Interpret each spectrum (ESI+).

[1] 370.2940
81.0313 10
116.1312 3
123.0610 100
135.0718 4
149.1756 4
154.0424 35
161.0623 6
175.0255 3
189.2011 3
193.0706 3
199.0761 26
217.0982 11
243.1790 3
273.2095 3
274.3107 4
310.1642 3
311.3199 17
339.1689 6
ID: Best ion formula, uncertain: C21H40NO4+. This scan alone may not settle the call. Observed at 789 s.

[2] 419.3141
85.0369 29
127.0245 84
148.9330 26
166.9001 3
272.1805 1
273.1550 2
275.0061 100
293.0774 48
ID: Composition C26H43O4+; not identified further. This scan alone may not settle the call. Some main peaks are unassigned, so the spectrum may be mixed. Observed at 802 s.

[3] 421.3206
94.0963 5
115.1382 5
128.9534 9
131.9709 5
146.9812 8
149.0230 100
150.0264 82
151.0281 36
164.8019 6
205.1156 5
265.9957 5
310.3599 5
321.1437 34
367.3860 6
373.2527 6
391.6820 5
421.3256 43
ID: Best ion formula, uncertain: C26H43O4+. What was isolated is the M+2 isotope of that ion. Observed at 797 s.

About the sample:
Species: Homo sapiens
Mass spectrometer: LTQ Velos ETD
Material: blood plasma
Clinical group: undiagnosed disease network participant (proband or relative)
Method: LC-MS/MS lipidomics positive mode
Title: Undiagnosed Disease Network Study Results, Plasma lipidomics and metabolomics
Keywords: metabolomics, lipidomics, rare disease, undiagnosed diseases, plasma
